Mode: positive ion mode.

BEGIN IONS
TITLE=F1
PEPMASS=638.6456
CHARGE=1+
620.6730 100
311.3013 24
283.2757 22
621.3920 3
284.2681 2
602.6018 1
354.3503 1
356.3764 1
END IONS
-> Composition C41H84NO3+; not identified further. A better scan would help confirm this. Much of the strong signal is not assigned to this ion. RT = 1516 s

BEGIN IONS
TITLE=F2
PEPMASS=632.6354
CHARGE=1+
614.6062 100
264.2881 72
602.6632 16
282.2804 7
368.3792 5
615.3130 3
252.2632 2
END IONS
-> Best ion formula, uncertain: C42H82NO2+. A better scan would help confirm this. Much of the strong signal is not assigned to this ion. RT = 1527 s

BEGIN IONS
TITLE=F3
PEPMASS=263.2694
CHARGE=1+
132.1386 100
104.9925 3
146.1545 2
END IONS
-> Best ion formula, uncertain: C14H35N2O2+. (p = 0.74). RT = 1524 s.
Annotated peaks: m/z 132.1386 C7H18NO+

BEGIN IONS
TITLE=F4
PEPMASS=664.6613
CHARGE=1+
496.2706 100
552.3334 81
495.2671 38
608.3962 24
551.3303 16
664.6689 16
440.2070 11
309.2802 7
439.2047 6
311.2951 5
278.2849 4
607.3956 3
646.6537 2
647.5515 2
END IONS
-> Best ion formula, uncertain: C43H86NO3+. Much of the strong signal is not assigned to this ion. RT = 1532 s

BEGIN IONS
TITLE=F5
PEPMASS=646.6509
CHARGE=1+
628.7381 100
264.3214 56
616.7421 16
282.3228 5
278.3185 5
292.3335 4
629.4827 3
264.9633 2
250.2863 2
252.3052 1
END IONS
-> Reads as inorganic or metal-containing ion. A better scan would help confirm this. (p = 0.78). RT = 1543 s

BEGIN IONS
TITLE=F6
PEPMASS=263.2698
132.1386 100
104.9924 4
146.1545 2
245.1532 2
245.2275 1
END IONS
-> Best ion formula, uncertain: C14H35N2O2+. (p = 0.74). RT = 1537 s.
Annotated peaks: m/z 132.1386 C7H18NO+

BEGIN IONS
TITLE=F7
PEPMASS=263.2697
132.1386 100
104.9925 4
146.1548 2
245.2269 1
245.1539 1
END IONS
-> Best ion formula, uncertain: C14H35N2O2+. (p = 0.74). RT = 1510 s.
Annotated peaks: m/z 132.1386 C7H18NO+

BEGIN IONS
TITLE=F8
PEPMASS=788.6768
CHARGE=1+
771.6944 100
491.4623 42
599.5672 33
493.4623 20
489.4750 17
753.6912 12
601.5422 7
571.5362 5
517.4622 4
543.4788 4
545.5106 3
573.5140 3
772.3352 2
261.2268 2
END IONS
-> Composition C49H90NO6+; not identified further. A better scan would help confirm this. RT = 1535 s

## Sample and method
Sample origin: Homo sapiens
Acquired on: LTQ Velos ETD
Sample: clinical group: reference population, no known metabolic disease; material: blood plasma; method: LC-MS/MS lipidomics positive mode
Project: Undiagnosed Disease Network Study Results, Plasma lipidomics and metabolomics
